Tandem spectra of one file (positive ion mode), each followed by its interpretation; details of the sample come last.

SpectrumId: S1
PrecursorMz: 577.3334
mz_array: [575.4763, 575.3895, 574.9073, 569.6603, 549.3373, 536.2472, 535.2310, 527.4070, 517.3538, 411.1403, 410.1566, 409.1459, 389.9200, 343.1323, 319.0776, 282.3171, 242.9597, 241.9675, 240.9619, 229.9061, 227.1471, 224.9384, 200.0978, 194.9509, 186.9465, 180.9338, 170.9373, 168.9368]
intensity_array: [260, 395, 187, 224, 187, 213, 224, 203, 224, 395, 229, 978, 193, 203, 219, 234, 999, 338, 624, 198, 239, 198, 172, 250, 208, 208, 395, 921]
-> Precursor loses CO to 549.3373. RT 478 s.

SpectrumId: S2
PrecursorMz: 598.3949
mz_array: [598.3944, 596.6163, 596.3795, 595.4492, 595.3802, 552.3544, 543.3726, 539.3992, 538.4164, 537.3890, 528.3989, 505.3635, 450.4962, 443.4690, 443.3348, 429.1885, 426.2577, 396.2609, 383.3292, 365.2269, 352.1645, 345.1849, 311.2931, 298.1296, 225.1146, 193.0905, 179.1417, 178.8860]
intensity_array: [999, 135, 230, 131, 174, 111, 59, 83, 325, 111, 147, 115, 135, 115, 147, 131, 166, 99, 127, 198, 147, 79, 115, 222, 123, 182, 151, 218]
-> Precursor loses C2H6O to 552.3544. Candidate ion formulas, none certain: C32H56NO9+ (66% of fragment height). RT 483 s.

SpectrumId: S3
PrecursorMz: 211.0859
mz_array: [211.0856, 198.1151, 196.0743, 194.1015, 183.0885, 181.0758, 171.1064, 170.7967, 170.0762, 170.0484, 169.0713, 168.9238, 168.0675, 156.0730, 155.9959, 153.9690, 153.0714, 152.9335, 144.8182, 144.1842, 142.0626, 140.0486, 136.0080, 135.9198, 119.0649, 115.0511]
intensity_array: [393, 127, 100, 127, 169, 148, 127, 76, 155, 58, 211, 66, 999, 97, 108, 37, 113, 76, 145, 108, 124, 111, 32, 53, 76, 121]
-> Ion C13H11N2O+, likely [M+H]+ of C13H10N2O; structure open. RT 498 s.

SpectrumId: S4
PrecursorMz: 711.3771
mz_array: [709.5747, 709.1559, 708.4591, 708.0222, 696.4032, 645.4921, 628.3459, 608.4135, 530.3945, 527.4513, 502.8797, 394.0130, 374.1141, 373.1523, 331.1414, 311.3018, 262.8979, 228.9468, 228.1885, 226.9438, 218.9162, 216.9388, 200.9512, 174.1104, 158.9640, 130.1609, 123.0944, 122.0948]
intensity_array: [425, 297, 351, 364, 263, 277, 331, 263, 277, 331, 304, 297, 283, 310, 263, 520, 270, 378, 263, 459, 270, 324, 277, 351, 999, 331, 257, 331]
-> Low-mass fragments fit 130.1609 C8H20N+. RT 546 s.

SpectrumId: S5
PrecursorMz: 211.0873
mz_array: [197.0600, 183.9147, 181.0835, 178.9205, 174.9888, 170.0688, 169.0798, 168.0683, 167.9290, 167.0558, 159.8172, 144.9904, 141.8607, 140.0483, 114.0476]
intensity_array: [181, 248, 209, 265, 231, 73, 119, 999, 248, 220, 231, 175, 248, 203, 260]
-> Ion formula probably C13H11N2O+. A better scan would help confirm this. Some main peaks are unassigned, so the spectrum may be mixed. RT 573 s.

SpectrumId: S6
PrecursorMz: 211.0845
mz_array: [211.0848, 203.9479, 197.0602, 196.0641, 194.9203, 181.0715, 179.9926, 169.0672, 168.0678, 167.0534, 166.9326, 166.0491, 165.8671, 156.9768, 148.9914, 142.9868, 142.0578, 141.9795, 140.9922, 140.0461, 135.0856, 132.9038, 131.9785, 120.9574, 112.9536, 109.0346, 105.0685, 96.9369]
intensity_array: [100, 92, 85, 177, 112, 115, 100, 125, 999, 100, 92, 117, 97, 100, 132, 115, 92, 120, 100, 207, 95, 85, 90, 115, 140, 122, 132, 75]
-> Ion formula probably C13H11N2O+. RT 598 s.

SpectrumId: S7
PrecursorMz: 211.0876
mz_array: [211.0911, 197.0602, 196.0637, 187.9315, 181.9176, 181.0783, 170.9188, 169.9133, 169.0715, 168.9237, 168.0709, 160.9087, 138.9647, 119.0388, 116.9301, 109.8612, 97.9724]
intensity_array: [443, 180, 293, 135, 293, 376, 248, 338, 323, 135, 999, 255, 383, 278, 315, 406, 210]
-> Ion formula probably C13H11N2O+. A better scan would help confirm this. Some main peaks are unassigned, so the spectrum may be mixed. RT 599 s.

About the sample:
MS platform: maXis
Sample: method: Bruker maXis qTOF, positive ESI, C18 reversed phase LC-MS/MS; run type: standard; material: natural product library compound MLS000697723
Study: NIH Natural Products Library
Repository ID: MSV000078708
